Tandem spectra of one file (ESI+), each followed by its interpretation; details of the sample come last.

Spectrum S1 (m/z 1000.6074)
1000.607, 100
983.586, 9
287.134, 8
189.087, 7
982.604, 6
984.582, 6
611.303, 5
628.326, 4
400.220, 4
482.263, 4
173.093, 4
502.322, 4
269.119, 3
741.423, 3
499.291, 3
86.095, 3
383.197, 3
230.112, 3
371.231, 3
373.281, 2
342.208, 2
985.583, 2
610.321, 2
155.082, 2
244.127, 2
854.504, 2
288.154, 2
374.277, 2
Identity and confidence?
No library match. Formula: undetermined. Fragments with one fitting formula: 86.095 C5H12N+. Often a marker: 86.095 (leucine or isoleucine immonium); isomers are possible. RT 3.7 min.

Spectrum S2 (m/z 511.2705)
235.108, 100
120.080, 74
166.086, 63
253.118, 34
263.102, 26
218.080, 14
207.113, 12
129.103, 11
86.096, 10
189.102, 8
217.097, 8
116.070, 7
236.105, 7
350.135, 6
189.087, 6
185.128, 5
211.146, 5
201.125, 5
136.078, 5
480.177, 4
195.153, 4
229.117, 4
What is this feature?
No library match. Formula: undetermined. Fragments with one fitting formula: 120.080 C8H10N+, 116.070 C5H10NO2+, 86.096 C5H12N+. Often a marker: 120.080 (phenylalanine immonium); isomers are possible. RT 3.5 min.

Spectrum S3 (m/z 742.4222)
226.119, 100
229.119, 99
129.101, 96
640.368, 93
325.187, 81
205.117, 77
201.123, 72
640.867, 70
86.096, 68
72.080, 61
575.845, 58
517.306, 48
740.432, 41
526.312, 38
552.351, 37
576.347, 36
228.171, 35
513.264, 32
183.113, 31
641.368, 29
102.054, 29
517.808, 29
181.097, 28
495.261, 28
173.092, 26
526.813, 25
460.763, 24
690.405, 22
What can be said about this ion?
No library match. Formula: undetermined. Fragments with one fitting formula: 102.054 C4H8NO2+, 86.096 C5H12N+, 72.080 C4H10N+. Often a marker: 86.096 (leucine or isoleucine immonium); isomers are possible. RT 3.5 min.

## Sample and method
Source: Acinonyx jubatus
MS platform: maXis
Sample metadata: health: healthy; material: feces; method: C18 positive ESI maXis
Data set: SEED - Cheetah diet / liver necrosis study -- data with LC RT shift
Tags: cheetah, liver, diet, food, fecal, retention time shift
